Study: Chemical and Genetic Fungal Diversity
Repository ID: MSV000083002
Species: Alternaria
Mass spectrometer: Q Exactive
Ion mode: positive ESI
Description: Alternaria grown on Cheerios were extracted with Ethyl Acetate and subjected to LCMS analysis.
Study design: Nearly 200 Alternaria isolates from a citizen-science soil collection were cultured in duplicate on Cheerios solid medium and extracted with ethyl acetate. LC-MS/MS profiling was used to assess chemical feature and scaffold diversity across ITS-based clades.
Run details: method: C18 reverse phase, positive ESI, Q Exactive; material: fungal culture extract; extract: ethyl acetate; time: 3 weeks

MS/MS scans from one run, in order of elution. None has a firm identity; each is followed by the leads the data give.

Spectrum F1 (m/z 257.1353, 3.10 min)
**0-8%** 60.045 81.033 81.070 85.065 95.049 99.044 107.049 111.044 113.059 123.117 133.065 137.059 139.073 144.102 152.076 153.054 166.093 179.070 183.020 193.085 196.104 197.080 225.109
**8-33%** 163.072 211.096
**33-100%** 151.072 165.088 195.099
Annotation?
Best ion formula, uncertain: C9H17N6O3+.
Assigned peaks: m/z 99.044 C5H7O2+ | m/z 163.072 C6H7N6+ | m/z 165.088 C6H9N6+ | m/z 195.099 C7H11N6O+
Possible structures for C9H16N6O3 [M+H]+ (probability): COCNc1nc(NCC=O)nc(NCOC)n1, p=0.11 | N-[4,6-bis(methoxymethylamino)-1,3,5-triazin-2-yl]acetamide, COCNc1nc(NCOC)nc(NC(C)=O)n1, p=0.05 | something else, p=0.84

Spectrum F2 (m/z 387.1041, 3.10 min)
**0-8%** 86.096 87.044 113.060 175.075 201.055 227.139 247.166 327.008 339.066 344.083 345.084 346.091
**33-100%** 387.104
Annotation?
Best ion formula, uncertain: C18H20NaO8+. Another ion of the same compound would help confirm this.

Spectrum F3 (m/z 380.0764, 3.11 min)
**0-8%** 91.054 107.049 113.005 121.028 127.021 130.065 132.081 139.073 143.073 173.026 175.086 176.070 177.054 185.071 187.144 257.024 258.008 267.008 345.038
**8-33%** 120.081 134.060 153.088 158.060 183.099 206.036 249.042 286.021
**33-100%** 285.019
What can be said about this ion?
C14H20Cl2N3O5+; most likely C14H16Cl2N2O5 as [M+NH4]+. No structure assigned.
Assigned peaks: m/z 120.081 C8H10N+ | m/z 121.028 C7H5O2+ | m/z 130.065 C9H8N+ | m/z 132.081 C9H10N+ | m/z 134.060 C8H8NO+ | m/z 158.060 C10H8NO+ | m/z 175.086 C10H11N2O+ | m/z 206.036 C11H9ClNO+ | m/z 249.042 C12H10ClN2O2+ | m/z 285.019 C12H11Cl2N2O2+
Possible structures for C14H16Cl2N2O5 [M+NH4]+ (probability): CC(=O)OCC(NC(=O)C(Cl)Cl)C(O)c1ccc(C(N)=O)cc1 (in silico), p=0.13 | CC(=O)OCC(NC(=O)C(Cl)Cl)C(O)c1ccc(NC=O)cc1 (in silico), p=0.03 | something else, p=0.84

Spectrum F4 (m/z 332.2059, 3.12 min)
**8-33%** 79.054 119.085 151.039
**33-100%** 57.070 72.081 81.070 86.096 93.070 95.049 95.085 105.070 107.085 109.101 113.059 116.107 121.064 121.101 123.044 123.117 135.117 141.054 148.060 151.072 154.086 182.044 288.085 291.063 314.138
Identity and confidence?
Best ion formula, uncertain: C16H30NO6+. This scan alone may not settle the call.
Assigned peaks: m/z 57.070 C4H9+ | m/z 72.081 C4H10N+ | m/z 79.054 C6H7+ | m/z 81.070 C6H9+ | m/z 86.096 C5H12N+ | m/z 93.070 C7H9+ | m/z 95.049 C6H7O+ | m/z 95.085 C7H11+ | m/z 105.070 C8H9+ | m/z 107.085 C8H11+ | m/z 109.101 C8H13+ | m/z 113.059 C6H9O2+ | m/z 116.107 C6H14NO+ | m/z 119.085 C9H11+ | m/z 121.064 C8H9O+ | m/z 121.101 C9H13+ | m/z 123.044 C7H7O2+ | m/z 123.117 C9H15+ | m/z 135.117 C10H15+ | m/z 141.054 C7H9O3+ | m/z 148.060 C5H10NO4+ | m/z 151.039 C8H7O3+ | m/z 154.086 C8H12NO2+ | m/z 182.044 C8H8NO4+

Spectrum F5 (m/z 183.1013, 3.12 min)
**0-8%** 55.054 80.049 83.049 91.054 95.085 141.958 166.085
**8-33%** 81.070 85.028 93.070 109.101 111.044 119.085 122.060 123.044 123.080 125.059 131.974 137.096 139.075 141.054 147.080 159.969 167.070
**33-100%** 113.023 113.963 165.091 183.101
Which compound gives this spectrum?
C10H15O3+; most likely C10H14O3 as [M+H]+. No structure assigned.
Assigned peaks: m/z 55.054 C4H7+ | m/z 81.070 C6H9+ | m/z 83.049 C5H7O+ | m/z 85.028 C4H5O2+ | m/z 91.054 C7H7+ | m/z 93.070 C7H9+ | m/z 95.085 C7H11+ | m/z 109.101 C8H13+ | m/z 111.044 C6H7O2+ | m/z 113.023 C5H5O3+ | m/z 119.085 C9H11+ | m/z 123.044 C7H7O2+ | m/z 123.080 C8H11O+ | m/z 125.059 C7H9O2+ | m/z 137.096 C9H13O+ | m/z 139.075 C8H11O2+ | m/z 141.054 C7H9O3+ | m/z 147.080 C10H11O+ | m/z 165.091 C10H13O2+ | m/z 167.070 C9H11O3+ | m/z 183.101 C10H15O3+ (precursor)

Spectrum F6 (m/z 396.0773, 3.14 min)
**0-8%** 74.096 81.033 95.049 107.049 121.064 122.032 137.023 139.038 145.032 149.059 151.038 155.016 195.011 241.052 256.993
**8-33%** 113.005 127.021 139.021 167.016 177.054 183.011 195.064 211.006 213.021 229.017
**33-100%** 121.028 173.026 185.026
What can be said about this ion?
Likely calcium adduct ion: CaC16H22NO6S+.

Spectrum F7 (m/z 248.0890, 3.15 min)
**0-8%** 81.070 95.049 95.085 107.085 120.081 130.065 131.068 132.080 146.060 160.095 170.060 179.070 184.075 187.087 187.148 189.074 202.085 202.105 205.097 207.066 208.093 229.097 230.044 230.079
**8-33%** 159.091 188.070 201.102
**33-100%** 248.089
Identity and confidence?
Best ion formula, uncertain: C11H15NNaO4+. This scan alone may not settle the call.

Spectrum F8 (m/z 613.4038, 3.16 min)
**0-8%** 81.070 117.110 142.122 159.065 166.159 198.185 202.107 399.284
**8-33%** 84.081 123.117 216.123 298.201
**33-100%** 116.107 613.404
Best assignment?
Best ion formula, uncertain: C32H57N2O9+.
Assigned peaks: m/z 81.070 C6H9+ | m/z 84.081 C5H10N+ | m/z 116.107 C6H14NO+ | m/z 123.117 C9H15+ | m/z 142.122 C8H16NO+ | m/z 216.123 C10H18NO4+ | m/z 298.201 C16H28NO4+ | m/z 613.404 C32H57N2O9+ (precursor)

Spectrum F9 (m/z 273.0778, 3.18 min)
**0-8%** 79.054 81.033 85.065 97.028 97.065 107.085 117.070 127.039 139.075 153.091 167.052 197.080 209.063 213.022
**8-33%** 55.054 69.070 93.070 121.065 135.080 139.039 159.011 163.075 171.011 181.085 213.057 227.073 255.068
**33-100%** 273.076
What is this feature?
Precursor loses H2O to 255.068, CH2O2 to 227.073, C2H4O2 to 213.057, CH2O2 + H2O to 209.063. Low-mass fragments fit 139.075 C8H11O2+, 139.039 C7H7O3+, 135.080 C9H11O+, 127.039 C6H7O3+, 121.065 C8H9O+, 117.070 C9H9+, 107.085 C8H11+, 97.065 C6H9O+, 97.028 C5H5O2+, 93.070 C7H9+, 85.065 C5H9O+, 81.033 C5H5O+, 79.054 C6H7+, 69.070 C5H9+, 55.054 C4H7+.

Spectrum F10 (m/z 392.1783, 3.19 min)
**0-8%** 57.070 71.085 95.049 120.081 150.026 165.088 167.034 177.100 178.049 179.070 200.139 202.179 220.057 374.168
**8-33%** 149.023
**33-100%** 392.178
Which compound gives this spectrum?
C17H27N3NaO6+; most likely C17H27N3O6 as [M+Na]+. No structure assigned. Another ion of the same compound would help confirm this.
Assigned peaks: m/z 57.070 C4H9+ | m/z 71.085 C5H11+ | m/z 149.023 C8H5O3+ | m/z 167.034 C8H7O4+ | m/z 177.100 C8H14N2NaO+ | m/z 178.049 C9H8NO3+ | m/z 220.057 C9H11NNaO4+ | m/z 392.178 C17H27N3NaO6+ (precursor)

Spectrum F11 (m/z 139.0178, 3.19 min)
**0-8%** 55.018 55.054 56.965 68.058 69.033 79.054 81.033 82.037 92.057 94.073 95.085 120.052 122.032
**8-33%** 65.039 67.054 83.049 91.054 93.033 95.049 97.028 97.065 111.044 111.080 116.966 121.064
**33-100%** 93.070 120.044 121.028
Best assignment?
Low-mass fragments fit 65.039 C5H5+.

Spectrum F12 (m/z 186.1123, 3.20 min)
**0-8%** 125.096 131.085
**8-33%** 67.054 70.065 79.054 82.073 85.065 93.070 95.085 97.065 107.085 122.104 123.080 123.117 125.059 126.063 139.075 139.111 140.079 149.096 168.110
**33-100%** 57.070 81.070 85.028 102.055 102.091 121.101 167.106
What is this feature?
C9H16NO3+; most likely C9H15NO3 as [M+H]+. No structure assigned.
Assigned peaks: m/z 57.070 C4H9+ | m/z 67.054 C5H7+ | m/z 70.065 C4H8N+ | m/z 79.054 C6H7+ | m/z 81.070 C6H9+ | m/z 85.028 C4H5O2+ | m/z 85.065 C5H9O+ | m/z 93.070 C7H9+ | m/z 95.085 C7H11+ | m/z 97.065 C6H9O+ | m/z 102.055 C4H8NO2+ | m/z 102.091 C5H12NO+ | m/z 107.085 C8H11+ | m/z 123.080 C8H11O+ | m/z 125.059 C7H9O2+ | m/z 125.096 C8H13O+ | m/z 139.075 C8H11O2+
Possible structures for C9H15NO3 [M+H]+ (probability): CC(=O)CC(=O)NC(=O)CC(C)C (in silico), p=0.07 | 2-methyl-N-(3-oxobutanoyl)butanamide, CCC(C)C(=O)NC(=O)CC(C)=O, p=0.06 | N-(3-oxobutanoyl)pentanamide, CCCCC(=O)NC(=O)CC(C)=O, p=0.04 | something else, p=0.83

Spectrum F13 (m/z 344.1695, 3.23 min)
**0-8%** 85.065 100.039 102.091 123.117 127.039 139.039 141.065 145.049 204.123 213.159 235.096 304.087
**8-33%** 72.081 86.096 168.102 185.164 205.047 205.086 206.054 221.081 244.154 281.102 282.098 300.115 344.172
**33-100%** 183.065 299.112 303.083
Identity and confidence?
Best ion formula, uncertain: C16H26NO7+. Another ion of the same compound would help confirm this.
Assigned peaks: m/z 72.081 C4H10N+ | m/z 85.065 C5H9O+ | m/z 86.096 C5H12N+ | m/z 100.039 C4H6NO2+ | m/z 102.091 C5H12NO+ | m/z 123.117 C9H15+ | m/z 127.039 C6H7O3+ | m/z 139.039 C7H7O3+ | m/z 145.049 C6H9O4+ | m/z 168.102 C9H14NO2+ | m/z 183.065 C9H11O4+ | m/z 204.123 C9H18NO4+ | m/z 235.096 C13H15O4+ | m/z 244.154 C12H22NO4+ | m/z 281.102 C14H17O6+ | m/z 282.098 C13H16NO6+ | m/z 299.112 C14H19O7+ | m/z 344.172 C16H26NO7+ (precursor)

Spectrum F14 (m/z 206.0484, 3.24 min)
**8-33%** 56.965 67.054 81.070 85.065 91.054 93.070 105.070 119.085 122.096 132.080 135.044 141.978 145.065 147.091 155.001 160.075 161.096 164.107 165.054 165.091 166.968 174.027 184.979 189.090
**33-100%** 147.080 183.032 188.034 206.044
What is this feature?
Low-mass fragments fit 91.054 C7H7+, 85.065 C5H9O+, 81.070 C6H9+, 67.054 C5H7+. Possible markers: 91.054 (benzyl or tropylium).

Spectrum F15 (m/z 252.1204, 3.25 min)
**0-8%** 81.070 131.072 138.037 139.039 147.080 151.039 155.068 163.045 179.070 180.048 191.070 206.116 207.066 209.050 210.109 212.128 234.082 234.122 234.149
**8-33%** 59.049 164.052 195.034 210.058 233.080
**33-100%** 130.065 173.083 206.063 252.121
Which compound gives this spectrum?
Best ion formula, uncertain: C11H19NNaO4+. This scan alone may not settle the call.

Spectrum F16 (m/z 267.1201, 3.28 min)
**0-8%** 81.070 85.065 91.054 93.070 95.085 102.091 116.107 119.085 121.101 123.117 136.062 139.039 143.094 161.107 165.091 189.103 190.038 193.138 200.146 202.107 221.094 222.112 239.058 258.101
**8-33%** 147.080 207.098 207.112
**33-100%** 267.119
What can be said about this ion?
Low-mass fragments fit 161.107 C10H13N2+, 136.062 C5H6N5+, 123.117 C9H15+, 121.101 C9H13+, 116.107 C6H14NO+, 102.091 C5H12NO+, 95.085 C7H11+, 93.070 C7H9+, 91.054 C7H7+, 85.065 C5H9O+, 81.070 C6H9+. Possible markers: 136.062 (protonated adenine), 91.054 (benzyl or tropylium).

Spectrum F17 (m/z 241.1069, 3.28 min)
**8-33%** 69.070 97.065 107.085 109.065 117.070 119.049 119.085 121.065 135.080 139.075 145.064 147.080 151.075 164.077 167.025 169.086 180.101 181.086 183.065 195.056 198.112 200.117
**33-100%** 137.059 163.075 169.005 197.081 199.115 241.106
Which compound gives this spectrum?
C12H17O5+; most likely C12H16O5 as [M+H]+. No structure assigned. This scan alone may not settle the call.
Assigned peaks: m/z 69.070 C5H9+ | m/z 97.065 C6H9O+ | m/z 107.085 C8H11+ | m/z 109.065 C7H9O+ | m/z 117.070 C9H9+ | m/z 119.049 C8H7O+ | m/z 119.085 C9H11+ | m/z 121.065 C8H9O+ | m/z 135.080 C9H11O+ | m/z 137.059 C8H9O2+ | m/z 139.075 C8H11O2+ | m/z 145.064 C10H9O+ | m/z 147.080 C10H11O+ | m/z 151.075 C9H11O2+ | m/z 163.075 C10H11O2+ | m/z 169.086 C9H13O3+ | m/z 181.086 C10H13O3+ | m/z 183.065 C9H11O4+ | m/z 197.081 C10H13O4+ | m/z 241.106 C12H17O5+ (precursor)
Possible structures for C12H16O5 [M+H]+ (probability): CMPF, CCCc1oc(CCC(=O)O)c(C(=O)O)c1C, p=0.15 | something else, p=0.85

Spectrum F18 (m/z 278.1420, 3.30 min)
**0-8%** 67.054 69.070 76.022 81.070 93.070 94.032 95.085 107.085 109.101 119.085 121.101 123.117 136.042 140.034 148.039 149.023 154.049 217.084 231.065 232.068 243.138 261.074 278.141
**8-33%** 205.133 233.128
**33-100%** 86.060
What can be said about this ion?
Candidate ion formulas, none certain: C12H24NO4S+ 0.16. Low-mass fragments fit 95.085 C7H11+, 86.060 C4H8NO+, 81.070 C6H9+.

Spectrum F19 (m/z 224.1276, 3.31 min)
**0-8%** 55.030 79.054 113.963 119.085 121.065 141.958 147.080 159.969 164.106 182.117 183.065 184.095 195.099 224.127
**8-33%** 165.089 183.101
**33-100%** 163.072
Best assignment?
Ion formula C12H18NO3+; adduct and structure open. Much of the strong signal is not assigned to this ion.
